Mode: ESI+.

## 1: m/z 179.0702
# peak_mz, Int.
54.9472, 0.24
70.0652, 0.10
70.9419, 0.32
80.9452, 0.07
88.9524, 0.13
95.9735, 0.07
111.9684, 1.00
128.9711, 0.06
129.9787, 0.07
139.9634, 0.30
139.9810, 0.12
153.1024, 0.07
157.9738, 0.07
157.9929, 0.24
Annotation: Tentative composition C10H11O3+. Some main peaks are unassigned, so the spectrum may be mixed. Observed at 6.5 min.

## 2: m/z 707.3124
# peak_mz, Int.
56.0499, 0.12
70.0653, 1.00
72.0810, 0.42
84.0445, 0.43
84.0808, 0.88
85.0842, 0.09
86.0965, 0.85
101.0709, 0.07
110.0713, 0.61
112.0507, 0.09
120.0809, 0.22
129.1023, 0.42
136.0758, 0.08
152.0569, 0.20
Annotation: Low-mass fragments fit 136.0758 C8H10NO+, 129.1023 C6H13N2O+, 120.0809 C8H10N+, 112.0507 C4H6N3O+, 110.0713 C5H8N3+, 101.0709 C4H9N2O+, 86.0965 C5H12N+, 84.0808 C5H10N+, 84.0445 C4H6NO+, 72.0810 C4H10N+, 70.0653 C4H8N+, 56.0499 C3H6N+. Possible markers: 120.0809 (phenylalanine immonium), 110.0713 (histidine immonium), 86.0965 (leucine or isoleucine immonium). No confident formula. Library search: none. Observed at 6.2 min.

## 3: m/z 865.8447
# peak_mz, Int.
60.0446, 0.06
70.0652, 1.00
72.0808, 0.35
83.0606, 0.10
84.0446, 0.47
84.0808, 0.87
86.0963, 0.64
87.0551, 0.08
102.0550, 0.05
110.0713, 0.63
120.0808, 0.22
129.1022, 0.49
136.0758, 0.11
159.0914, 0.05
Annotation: Low-mass fragments fit 159.0914 C10H11N2+, 136.0758 C8H10NO+, 129.1022 C6H13N2O+, 120.0808 C8H10N+, 110.0713 C5H8N3+, 102.0550 C4H8NO2+, 87.0551 C3H7N2O+, 86.0963 C5H12N+, 84.0808 C5H10N+, 84.0446 C4H6NO+, 83.0606 C4H7N2+, 72.0808 C4H10N+, 70.0652 C4H8N+, 60.0446 C2H6NO+. Possible markers: 120.0808 (phenylalanine immonium), 110.0713 (histidine immonium), 86.0963 (leucine or isoleucine immonium). No confident formula. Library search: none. Observed at 6.4 min.

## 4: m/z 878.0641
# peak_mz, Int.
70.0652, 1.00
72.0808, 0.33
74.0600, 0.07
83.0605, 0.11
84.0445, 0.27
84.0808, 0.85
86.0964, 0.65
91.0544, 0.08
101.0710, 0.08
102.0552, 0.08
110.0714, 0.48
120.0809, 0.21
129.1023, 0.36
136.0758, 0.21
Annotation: Low-mass fragments fit 136.0758 C8H10NO+, 129.1023 C6H13N2O+, 120.0809 C8H10N+, 110.0714 C5H8N3+, 102.0552 C4H8NO2+, 101.0710 C4H9N2O+, 91.0544 C7H7+, 86.0964 C5H12N+, 84.0808 C5H10N+, 84.0445 C4H6NO+, 83.0605 C4H7N2+, 74.0600 C3H8NO+, 72.0808 C4H10N+, 70.0652 C4H8N+. Possible markers: 136.0758 (tyrosine immonium), 120.0809 (phenylalanine immonium), 110.0714 (histidine immonium). No confident formula. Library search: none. Observed at 6.1 min.

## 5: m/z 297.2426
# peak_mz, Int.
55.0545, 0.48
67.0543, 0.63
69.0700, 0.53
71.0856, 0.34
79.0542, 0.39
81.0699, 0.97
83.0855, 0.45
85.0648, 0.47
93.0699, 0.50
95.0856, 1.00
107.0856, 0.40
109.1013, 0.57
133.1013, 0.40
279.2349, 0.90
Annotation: Low-mass fragments fit 109.1013 C8H13+, 107.0856 C8H11+, 95.0856 C7H11+, 93.0699 C7H9+, 85.0648 C5H9O+, 83.0855 C6H11+, 81.0699 C6H9+, 79.0542 C6H7+, 71.0856 C5H11+, 69.0700 C5H9+, 67.0543 C5H7+, 55.0545 C4H7+. No confident formula. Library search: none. Observed at 5.0 min.

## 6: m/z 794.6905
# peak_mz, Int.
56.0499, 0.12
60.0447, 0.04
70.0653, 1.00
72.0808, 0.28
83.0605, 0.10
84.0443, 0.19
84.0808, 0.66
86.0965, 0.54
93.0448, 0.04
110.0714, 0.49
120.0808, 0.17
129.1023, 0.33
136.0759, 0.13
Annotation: Low-mass fragments fit 136.0759 C8H10NO+, 129.1023 C6H13N2O+, 120.0808 C8H10N+, 110.0714 C5H8N3+, 86.0965 C5H12N+, 84.0808 C5H10N+, 84.0443 C4H6NO+, 83.0605 C4H7N2+, 72.0808 C4H10N+, 70.0653 C4H8N+, 56.0499 C3H6N+. Possible markers: 120.0808 (phenylalanine immonium), 110.0714 (histidine immonium), 86.0965 (leucine or isoleucine immonium). No confident formula. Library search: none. Observed at 6.2 min.

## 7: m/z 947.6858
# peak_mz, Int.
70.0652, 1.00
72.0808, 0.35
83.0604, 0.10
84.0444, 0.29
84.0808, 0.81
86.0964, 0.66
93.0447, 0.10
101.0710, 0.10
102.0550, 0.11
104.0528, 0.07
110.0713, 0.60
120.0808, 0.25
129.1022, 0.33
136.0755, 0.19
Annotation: Low-mass fragments fit 136.0755 C8H10NO+, 129.1022 C6H13N2O+, 120.0808 C8H10N+, 110.0713 C5H8N3+, 102.0550 C4H8NO2+, 101.0710 C4H9N2O+, 93.0447 C5H5N2+, 86.0964 C5H12N+, 84.0808 C5H10N+, 84.0444 C4H6NO+, 83.0604 C4H7N2+, 72.0808 C4H10N+, 70.0652 C4H8N+. Possible markers: 136.0755 (tyrosine immonium), 120.0808 (phenylalanine immonium), 110.0713 (histidine immonium). No confident formula. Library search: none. Observed at 6.1 min.

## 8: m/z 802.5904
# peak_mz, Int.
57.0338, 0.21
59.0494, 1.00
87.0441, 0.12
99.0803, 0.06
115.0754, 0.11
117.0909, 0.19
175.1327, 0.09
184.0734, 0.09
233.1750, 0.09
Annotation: Low-mass fragments fit 117.0909 C6H13O2+, 115.0754 C6H11O2+, 99.0803 C6H11O+, 87.0441 C4H7O2+, 59.0494 C3H7O+, 57.0338 C3H5O+. No confident formula. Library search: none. Observed at 4.9 min.

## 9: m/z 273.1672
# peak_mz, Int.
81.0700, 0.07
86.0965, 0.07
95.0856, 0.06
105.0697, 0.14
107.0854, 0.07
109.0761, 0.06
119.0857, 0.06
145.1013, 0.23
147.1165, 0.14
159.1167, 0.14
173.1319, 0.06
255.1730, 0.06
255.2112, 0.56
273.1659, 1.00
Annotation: Low-mass fragments fit 173.1319 C13H17+, 159.1167 C12H15+, 147.1165 C11H15+, 145.1013 C11H13+, 119.0857 C9H11+, 109.0761 C6H9N2+, 107.0854 C8H11+, 105.0697 C8H9+, 95.0856 C7H11+, 86.0965 C5H12N+, 81.0700 C6H9+. No confident formula. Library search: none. Observed at 5.2 min.

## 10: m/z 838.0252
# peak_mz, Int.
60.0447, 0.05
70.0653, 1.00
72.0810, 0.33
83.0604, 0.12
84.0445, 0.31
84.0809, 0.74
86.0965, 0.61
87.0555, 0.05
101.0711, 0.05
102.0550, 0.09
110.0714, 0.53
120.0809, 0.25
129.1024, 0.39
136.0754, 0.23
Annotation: Low-mass fragments fit 136.0754 C8H10NO+, 129.1024 C6H13N2O+, 120.0809 C8H10N+, 110.0714 C5H8N3+, 102.0550 C4H8NO2+, 86.0965 C5H12N+, 84.0809 C5H10N+, 84.0445 C4H6NO+, 83.0604 C4H7N2+, 72.0810 C4H10N+, 70.0653 C4H8N+. Possible markers: 136.0754 (tyrosine immonium), 120.0809 (phenylalanine immonium), 110.0714 (histidine immonium). No confident formula. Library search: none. Observed at 6.2 min.

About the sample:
Source: Mus musculus
MS platform: Q Exactive
Material: small intestine contents
Method: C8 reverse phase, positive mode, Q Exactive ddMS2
Treatment: Trypanosoma cruzi infection
Time: 89 days post infection
Data set: Mice GIMap Small-Intestine Positive
